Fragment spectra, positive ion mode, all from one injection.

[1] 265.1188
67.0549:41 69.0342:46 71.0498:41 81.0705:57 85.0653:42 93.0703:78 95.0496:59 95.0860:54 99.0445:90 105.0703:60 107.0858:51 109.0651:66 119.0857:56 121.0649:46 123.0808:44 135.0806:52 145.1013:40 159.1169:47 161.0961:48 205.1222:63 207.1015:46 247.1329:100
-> Ion formula C13H17N2O4+; adduct and structure open. A better scan would help confirm this. Confidence 0.98. Observed at 3.6 min.
Annotated peaks: m/z 67.0549 C5H7+; m/z 69.0342 C4H5O+; m/z 71.0498 C4H7O+; m/z 81.0705 C6H9+; m/z 85.0653 C5H9O+; m/z 93.0703 C7H9+; m/z 95.0496 C6H7O+; m/z 95.0860 C7H11+; m/z 99.0445 C5H7O2+; m/z 105.0703 C8H9+; m/z 107.0858 C8H11+; m/z 109.0651 C7H9O+; m/z 119.0857 C9H11+; m/z 121.0649 C8H9O+; m/z 123.0808 C8H11O+; m/z 135.0806 C9H11O+; m/z 145.1013 C11H13+; m/z 159.1169 C12H15+; m/z 161.0961 C11H13O+; m/z 207.1015 C12H15O3+

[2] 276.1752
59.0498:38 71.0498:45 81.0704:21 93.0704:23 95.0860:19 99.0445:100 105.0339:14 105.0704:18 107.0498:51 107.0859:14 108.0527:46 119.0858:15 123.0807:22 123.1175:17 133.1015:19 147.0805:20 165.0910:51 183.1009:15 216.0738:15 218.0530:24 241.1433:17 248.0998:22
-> Tentative composition C20H22N+. This spectrum alone may not be enough to confirm it. Much of the strong signal is not assigned to this ion. Observed at 3.6 min.

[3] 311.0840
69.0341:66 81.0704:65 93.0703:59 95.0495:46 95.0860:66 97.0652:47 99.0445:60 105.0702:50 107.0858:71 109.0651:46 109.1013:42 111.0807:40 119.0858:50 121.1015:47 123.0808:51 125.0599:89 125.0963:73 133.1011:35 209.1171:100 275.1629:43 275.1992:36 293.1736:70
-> Likely Sulfadimethoxine, COc1cc(NS(=O)(=O)c2ccc(N)cc2)nc(OC)n1 or a close isomer (C12H14N4O4S, [M+H]+). A better scan would help confirm this. Confidence 0.75. Observed at 3.6 min.
Possible structures for C12H14N4O4S [M+H]+ (probability): 31% Sulfadimethoxine, COc1cc(NS(=O)(=O)c2ccc(N)cc2)nc(OC)n1; 6% Sulfadoxine, COc1ncnc(NS(=O)(=O)c2ccc(N)cc2)c1OC; 5% sulphamoprine, COc1cc(OC)nc(NS(=O)(=O)c2ccc(N)cc2)n1; 58% none of these
Annotated peaks: m/z 69.0341 C4H5O+; m/z 81.0704 C6H9+; m/z 93.0703 C7H9+; m/z 95.0495 C6H7O+; m/z 95.0860 C7H11+; m/z 97.0652 C6H9O+; m/z 99.0445 C5H7O2+; m/z 105.0702 C8H9+; m/z 107.0858 C8H11+; m/z 109.0651 C7H9O+; m/z 109.1013 C8H13+; m/z 111.0807 C7H11O+; m/z 119.0858 C9H11+; m/z 123.0808 C8H11O+; m/z 125.0599 C7H9O2+; m/z 125.0963 C8H13O+; m/z 133.1011 C10H13+; m/z 209.1171 C10H15N3O2+•

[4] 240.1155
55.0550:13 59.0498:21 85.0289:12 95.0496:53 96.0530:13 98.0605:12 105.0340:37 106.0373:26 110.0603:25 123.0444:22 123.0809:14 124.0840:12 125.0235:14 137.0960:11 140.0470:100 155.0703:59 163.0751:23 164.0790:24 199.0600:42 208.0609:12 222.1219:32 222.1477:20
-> Small ions: 59.0498 C3H7O+, 55.0550 C4H7+. No formula scored well. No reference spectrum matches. Observed at 3.6 min.

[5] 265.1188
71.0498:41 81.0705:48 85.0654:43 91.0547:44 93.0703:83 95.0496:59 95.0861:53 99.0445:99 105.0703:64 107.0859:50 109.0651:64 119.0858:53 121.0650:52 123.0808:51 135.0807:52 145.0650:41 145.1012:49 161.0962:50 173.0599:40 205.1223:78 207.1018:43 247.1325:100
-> Ion formula C13H17N2O4+; adduct and structure open. Likely class: Carboxylic acids and derivatives. A better scan would help confirm this. Confidence 0.98. Observed at 3.6 min.
Annotated peaks: m/z 71.0498 C4H7O+; m/z 81.0705 C6H9+; m/z 85.0654 C5H9O+; m/z 91.0547 C7H7+; m/z 93.0703 C7H9+; m/z 95.0496 C6H7O+; m/z 95.0861 C7H11+; m/z 99.0445 C5H7O2+; m/z 105.0703 C8H9+; m/z 107.0859 C8H11+; m/z 109.0651 C7H9O+; m/z 119.0858 C9H11+; m/z 121.0650 C8H9O+; m/z 123.0808 C8H11O+; m/z 135.0807 C9H11O+; m/z 145.0650 C10H9O+; m/z 145.1012 C11H13+; m/z 161.0962 C11H13O+; m/z 173.0599 C11H9O2+; m/z 207.1018 C12H15O3+

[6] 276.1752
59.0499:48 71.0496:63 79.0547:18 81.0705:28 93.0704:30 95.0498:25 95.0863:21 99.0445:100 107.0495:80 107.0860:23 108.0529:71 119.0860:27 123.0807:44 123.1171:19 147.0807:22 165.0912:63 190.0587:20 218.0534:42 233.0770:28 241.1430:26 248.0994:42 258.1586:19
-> Tentative composition C20H22N+. This spectrum alone may not be enough to confirm it. Much of the strong signal is not assigned to this ion. Observed at 3.6 min.

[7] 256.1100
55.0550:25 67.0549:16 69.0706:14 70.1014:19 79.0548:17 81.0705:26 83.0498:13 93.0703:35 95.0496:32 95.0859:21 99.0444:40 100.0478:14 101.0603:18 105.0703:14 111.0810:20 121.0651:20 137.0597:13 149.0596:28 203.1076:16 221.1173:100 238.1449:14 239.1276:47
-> Tentative composition C13H19ClNO2+. This spectrum alone may not be enough to confirm it. Confidence 0.54. Observed at 3.6 min.
Possible structures for C13H18ClNO2 [M+H]+ (probability): 12% Radafaxine, CC1NC(C)(C)COC1(O)c1cccc(Cl)c1; 3% hydroxybupropion, CC(NC(C)(C)CO)C(=O)c1cccc(Cl)c1; 85% none of these
Annotated peaks: m/z 55.0550 C4H7+; m/z 67.0549 C5H7+; m/z 69.0706 C5H9+; m/z 79.0548 C6H7+; m/z 81.0705 C6H9+; m/z 83.0498 C5H7O+; m/z 93.0703 C7H9+; m/z 95.0496 C6H7O+; m/z 95.0859 C7H11+; m/z 99.0444 C5H7O2+; m/z 101.0603 C5H9O2+; m/z 105.0703 C8H9+; m/z 111.0810 C7H11O+; m/z 121.0651 C8H9O+; m/z 137.0597 C8H9O2+; m/z 149.0596 C9H9O2+

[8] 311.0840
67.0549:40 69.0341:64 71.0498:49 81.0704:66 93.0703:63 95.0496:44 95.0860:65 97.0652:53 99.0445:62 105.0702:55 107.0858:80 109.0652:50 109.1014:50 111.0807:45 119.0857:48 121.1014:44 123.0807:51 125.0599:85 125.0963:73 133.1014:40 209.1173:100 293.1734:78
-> Likely Sulfadimethoxine, COc1cc(NS(=O)(=O)c2ccc(N)cc2)nc(OC)n1 or a close isomer (C12H14N4O4S, [M+H]+). A better scan would help confirm this. Confidence 0.72. Observed at 3.6 min.
Possible structures for C12H14N4O4S [M+H]+ (probability): 31% Sulfadimethoxine, COc1cc(NS(=O)(=O)c2ccc(N)cc2)nc(OC)n1; 6% Sulfadoxine, COc1ncnc(NS(=O)(=O)c2ccc(N)cc2)c1OC; 5% sulphamoprine, COc1cc(OC)nc(NS(=O)(=O)c2ccc(N)cc2)n1; 58% none of these
Annotated peaks: m/z 67.0549 C5H7+; m/z 69.0341 C4H5O+; m/z 71.0498 C4H7O+; m/z 81.0704 C6H9+; m/z 93.0703 C7H9+; m/z 95.0496 C6H7O+; m/z 95.0860 C7H11+; m/z 97.0652 C6H9O+; m/z 99.0445 C5H7O2+; m/z 105.0702 C8H9+; m/z 107.0858 C8H11+; m/z 109.0652 C7H9O+; m/z 109.1014 C8H13+; m/z 111.0807 C7H11O+; m/z 119.0857 C9H11+; m/z 123.0807 C8H11O+; m/z 125.0599 C7H9O2+; m/z 125.0963 C8H13O+; m/z 133.1014 C10H13+; m/z 209.1173 C10H15N3O2+•

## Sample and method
Source given for the study: chemicals
Acquired on: Q Exactive Plus
Material: phenylacetyl L-glutamine
Setting: Metal surface
Dose: 1 uM
Time: 10080 min
Title: Swabbing Project Massive Documents data
